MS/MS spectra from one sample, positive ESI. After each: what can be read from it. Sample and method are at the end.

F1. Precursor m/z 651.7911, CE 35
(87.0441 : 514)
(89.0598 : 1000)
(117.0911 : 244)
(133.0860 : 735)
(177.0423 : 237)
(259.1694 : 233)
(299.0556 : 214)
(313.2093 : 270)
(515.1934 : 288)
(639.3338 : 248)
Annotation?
Fragments with one fitting formula: 117.0911 C6H13O2+, 89.0598 C4H9O2+, 87.0441 C4H7O2+. Often a marker: 89.0598 (polyethylene glycol unit); isomers are possible. No confident formula. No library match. The spectrum may be mixed. It comes off at 5.6 min.

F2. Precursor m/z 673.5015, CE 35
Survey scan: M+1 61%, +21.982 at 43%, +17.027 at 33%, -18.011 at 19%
(84.0949 : 108)
(87.0439 : 146) (C4H7O2+)
(89.0597 : 878)
(133.0860 : 675)
(211.0569 : 132) (C8H12NaO5+)
(420.2860 : 155)
(460.2840 : 200)
(533.3878 : 176)
(585.4162 : 239)
(655.4926 : 432) (C39H68NaO6+)
(673.5003 : 1000) (precursor)
Best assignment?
C39H70NaO7+; most likely C39H70O7 as [M+Na]+. No structure assigned. Another ion of the same compound would help confirm this. It comes off at 5.6 min.

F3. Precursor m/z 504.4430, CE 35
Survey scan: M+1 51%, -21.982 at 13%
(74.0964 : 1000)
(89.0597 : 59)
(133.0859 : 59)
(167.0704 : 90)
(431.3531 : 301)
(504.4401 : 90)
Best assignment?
Formula candidates: C32H58NO3+, score 0.58. Under C32H58NO3+: main product ions: 431.3531 C28H47O3+, 167.0704 C9H11O3+, 74.0964 C4H12N+. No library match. It comes off at 5.6 min.

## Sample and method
Organism: Homo sapiens
MS platform: Obitrap ID-X Tribrid
Study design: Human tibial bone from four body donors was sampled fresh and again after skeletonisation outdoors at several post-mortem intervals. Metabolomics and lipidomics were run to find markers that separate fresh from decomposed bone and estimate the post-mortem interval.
Time: 2-10 days (fresh, pre-placement)
Clinical group: deceased body donor
Decomposition stage: Fresh
Method: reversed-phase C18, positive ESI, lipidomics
Material: tibial bone
Dataset: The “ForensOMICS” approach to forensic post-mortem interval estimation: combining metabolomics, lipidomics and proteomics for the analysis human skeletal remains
